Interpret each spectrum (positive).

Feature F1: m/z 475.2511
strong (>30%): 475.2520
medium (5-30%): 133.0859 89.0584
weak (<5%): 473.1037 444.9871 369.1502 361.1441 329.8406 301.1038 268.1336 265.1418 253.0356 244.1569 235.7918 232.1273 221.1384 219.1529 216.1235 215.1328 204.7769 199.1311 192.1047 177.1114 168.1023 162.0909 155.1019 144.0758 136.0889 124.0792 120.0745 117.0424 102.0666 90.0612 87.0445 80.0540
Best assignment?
By mass alone: 144.0758 C5H10N3O2+, 133.0859 C6H13O3+, 87.0445 C4H7O2+. Retention time: 3.8 min.

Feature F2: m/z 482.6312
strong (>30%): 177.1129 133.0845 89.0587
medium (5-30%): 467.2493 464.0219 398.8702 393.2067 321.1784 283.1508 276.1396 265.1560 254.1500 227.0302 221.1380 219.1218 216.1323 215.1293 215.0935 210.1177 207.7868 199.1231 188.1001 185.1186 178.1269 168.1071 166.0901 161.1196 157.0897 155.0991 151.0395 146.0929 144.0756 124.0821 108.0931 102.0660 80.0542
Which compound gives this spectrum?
By mass alone: 144.0756 C5H10N3O2+, 89.0587 C4H9O2+. Retention time: 3.8 min.

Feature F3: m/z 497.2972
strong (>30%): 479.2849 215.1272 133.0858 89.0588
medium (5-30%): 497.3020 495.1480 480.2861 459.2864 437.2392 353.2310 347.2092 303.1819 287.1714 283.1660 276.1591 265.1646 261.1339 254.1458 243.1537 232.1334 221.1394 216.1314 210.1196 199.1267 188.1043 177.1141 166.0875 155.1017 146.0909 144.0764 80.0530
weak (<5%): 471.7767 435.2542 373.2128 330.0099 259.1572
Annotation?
Losses from the precursor: H2O to 479.2849. By mass alone: 89.0588 C4H9O2+. Retention time: 3.8 min.

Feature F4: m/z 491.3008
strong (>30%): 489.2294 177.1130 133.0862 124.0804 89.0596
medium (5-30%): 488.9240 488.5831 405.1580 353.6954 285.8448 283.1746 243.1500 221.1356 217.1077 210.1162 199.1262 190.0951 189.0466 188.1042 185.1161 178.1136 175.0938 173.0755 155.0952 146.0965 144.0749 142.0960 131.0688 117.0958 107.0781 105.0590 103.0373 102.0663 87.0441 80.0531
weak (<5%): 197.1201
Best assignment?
Ion formula probably C28H43O7+. A better scan would help confirm this. Retention time: 3.8 min.

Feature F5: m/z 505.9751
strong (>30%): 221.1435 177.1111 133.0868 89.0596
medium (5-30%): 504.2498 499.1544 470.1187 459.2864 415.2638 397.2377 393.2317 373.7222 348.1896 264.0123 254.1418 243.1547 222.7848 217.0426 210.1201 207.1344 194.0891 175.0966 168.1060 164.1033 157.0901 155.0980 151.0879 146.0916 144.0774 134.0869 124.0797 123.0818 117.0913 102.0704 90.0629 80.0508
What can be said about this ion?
By mass alone: 146.0916 C5H12N3O2+, 117.0913 C6H13O2+, 89.0596 C4H9O2+. Retention time: 3.9 min.

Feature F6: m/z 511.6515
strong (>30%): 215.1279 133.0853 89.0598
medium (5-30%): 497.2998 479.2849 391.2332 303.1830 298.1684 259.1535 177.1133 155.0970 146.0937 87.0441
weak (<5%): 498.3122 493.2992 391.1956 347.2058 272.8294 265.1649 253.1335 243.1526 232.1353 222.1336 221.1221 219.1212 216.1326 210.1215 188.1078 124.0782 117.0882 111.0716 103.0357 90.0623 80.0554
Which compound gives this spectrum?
By mass alone: 89.0598 C4H9O2+, 87.0441 C4H7O2+. Retention time: 3.9 min.

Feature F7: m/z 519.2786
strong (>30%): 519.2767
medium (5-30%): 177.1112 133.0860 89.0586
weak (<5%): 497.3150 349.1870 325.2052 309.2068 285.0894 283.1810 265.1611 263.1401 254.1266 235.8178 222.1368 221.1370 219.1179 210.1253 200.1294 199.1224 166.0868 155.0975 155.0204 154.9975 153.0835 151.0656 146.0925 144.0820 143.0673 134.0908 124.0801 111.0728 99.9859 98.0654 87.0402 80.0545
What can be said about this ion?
Likely formula C25H42O11 ([M+H]+, ion C25H43O11+). A better scan would help confirm this. (p = 0.71). Retention time: 3.9 min.
Fragment ions: 89.0586 = C4H9O2+ | 133.0860 = C6H13O3+ | 177.1112 = C8H17O4+ | 221.1370 = C10H21O5+ | 285.0894 = C20H13O2+ | 309.2068 = C18H29O4+ | 349.1870 = C16H29O8+ | 519.2767 = precursor
Structure candidates for C25H42O11 [M+H]+, most likely first: O=Cc1ccc(OCCOCCOCCOCCOCCOCCOCCOCCOCCO)cc1, p=17% | something else, p=83%

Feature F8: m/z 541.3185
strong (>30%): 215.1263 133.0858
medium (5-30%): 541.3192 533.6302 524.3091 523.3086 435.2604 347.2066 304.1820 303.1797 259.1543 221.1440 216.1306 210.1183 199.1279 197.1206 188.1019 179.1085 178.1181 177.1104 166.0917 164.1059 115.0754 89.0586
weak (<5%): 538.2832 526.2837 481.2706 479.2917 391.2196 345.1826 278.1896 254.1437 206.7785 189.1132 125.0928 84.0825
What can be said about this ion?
Ion formula probably C25H49O12+. (p = 0.71). Retention time: 3.9 min.
Fragment ions: 89.0586 = C4H9O2+ | 115.0754 = C6H11O2+ | 133.0858 = C6H13O3+ | 215.1263 = C11H19O4+ | 259.1543 = C13H23O5+ | 303.1797 = C15H27O6+ | 347.2066 = C17H31O7+ | 435.2604 = C21H39O9+ | 523.3086 = C25H47O11+ | 541.3192 = precursor
Structure candidates for C25H48O12 [M+H]+, most likely first: O=C(O)CCCCCCCC(=O)OCCOCCOCCOCCOCCOCCOCCOCCO (in silico), p=17% | something else, p=83%

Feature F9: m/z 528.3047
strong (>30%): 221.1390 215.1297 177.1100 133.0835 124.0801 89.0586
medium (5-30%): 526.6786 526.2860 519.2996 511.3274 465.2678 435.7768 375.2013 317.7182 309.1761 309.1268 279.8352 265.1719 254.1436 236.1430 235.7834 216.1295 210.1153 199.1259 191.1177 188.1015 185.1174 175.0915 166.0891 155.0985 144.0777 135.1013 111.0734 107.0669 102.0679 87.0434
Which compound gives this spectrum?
By mass alone: 135.1013 C6H15O3+, 89.0586 C4H9O2+, 87.0434 C4H7O2+. Retention time: 3.9 min.

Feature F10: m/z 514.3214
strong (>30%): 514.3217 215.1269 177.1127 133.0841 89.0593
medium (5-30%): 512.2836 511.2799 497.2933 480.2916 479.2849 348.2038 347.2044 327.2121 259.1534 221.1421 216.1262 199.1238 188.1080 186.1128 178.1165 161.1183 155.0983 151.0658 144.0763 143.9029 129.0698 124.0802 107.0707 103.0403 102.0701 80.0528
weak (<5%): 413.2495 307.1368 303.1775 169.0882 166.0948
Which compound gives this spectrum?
Likely formula C23H44O11 ([M+NH4]+, ion C23H48NO11+). (p = 0.88). Retention time: 3.9 min.
Fragment ions: 89.0593 = C4H9O2+ | 107.0707 = C4H11O3+ | 129.0698 = C10H9+ | 177.1127 = C8H17O4+ | 186.1128 = C9H16NO3+ | 215.1269 = C11H19O4+ | 259.1534 = C13H23O5+ | 479.2849 = C23H43O10+ | 497.2933 = C23H45O11+ | 514.3217 = precursor
Structure candidates for C23H44O11 [M+NH4]+, most likely first: O=C(O)CCCCCCCC(=O)OCCOCCOCCOCCOCCOCCOCCO (in silico), p=18% | something else, p=82%

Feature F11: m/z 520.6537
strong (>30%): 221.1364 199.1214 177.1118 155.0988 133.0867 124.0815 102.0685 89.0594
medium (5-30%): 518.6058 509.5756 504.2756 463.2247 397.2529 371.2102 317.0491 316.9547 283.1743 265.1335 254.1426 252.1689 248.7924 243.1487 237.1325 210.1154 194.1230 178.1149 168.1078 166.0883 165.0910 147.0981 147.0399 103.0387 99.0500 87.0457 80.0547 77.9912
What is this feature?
By mass alone: 133.0867 C6H13O3+, 103.0387 C4H7O3+, 89.0594 C4H9O2+. Retention time: 3.9 min.

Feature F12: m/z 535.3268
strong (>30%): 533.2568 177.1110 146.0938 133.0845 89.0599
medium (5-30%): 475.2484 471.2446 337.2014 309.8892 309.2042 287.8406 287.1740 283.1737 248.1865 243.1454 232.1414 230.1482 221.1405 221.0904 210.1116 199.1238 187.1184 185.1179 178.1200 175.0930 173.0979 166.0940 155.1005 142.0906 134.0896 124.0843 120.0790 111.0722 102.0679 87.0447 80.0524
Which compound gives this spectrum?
Ion formula probably C30H47O8+. A better scan would help confirm this. Retention time: 3.9 min.

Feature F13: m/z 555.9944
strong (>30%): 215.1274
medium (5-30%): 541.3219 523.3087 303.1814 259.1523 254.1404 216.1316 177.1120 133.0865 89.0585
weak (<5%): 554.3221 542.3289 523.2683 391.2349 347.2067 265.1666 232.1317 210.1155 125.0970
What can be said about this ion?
By mass alone: 133.0865 C6H13O3+, 89.0585 C4H9O2+. Retention time: 3.9 min.

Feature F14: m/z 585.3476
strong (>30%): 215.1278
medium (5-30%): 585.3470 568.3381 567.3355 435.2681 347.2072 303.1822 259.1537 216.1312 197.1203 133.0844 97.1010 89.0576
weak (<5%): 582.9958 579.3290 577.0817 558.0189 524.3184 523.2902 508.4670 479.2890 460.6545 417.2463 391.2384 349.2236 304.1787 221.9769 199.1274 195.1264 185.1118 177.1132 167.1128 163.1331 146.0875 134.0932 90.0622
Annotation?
Likely formula C27H52O13 ([M+H]+, ion C27H53O13+). A better scan would help confirm this. (p = 0.77). Retention time: 3.9 min.
Fragment ions: 97.1010 = C7H13+ | 215.1278 = C11H19O4+ | 259.1537 = C13H23O5+ | 347.2072 = C17H31O7+ | 567.3355 = C27H51O12+ | 585.3470 = precursor
Structure candidates for C27H52O13 [M+H]+, most likely first: C#CCOCCOCCOCCOCCOCCOCCOCCOCCOCCOCCOCCOCCO, p=35% | something else, p=65%

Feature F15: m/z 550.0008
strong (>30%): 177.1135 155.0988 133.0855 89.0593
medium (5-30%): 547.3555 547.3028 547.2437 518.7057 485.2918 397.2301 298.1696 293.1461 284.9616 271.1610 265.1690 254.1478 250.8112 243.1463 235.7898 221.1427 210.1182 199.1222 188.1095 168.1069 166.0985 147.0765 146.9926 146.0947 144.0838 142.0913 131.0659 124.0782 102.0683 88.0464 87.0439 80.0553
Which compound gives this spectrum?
By mass alone: 89.0593 C4H9O2+, 87.0439 C4H7O2+. Retention time: 3.9 min.

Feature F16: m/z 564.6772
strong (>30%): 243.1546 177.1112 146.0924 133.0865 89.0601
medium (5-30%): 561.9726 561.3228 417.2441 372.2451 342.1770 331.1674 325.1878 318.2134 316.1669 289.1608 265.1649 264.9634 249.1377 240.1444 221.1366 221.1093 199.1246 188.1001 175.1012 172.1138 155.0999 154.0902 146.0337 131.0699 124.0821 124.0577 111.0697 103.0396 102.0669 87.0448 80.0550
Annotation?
By mass alone: 133.0865 C6H13O3+, 103.0396 C4H7O3+, 89.0601 C4H9O2+, 87.0448 C4H7O2+. Retention time: 4.0 min.

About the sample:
Sample origin: Homo sapiens
Acquired on: maXis
Study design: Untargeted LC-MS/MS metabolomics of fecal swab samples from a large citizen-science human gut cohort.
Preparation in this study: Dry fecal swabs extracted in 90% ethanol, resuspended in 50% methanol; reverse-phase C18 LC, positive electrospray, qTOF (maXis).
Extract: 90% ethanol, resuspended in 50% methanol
Material: feces
Clinical group: healthy
Study: AmericanGut3K dataset
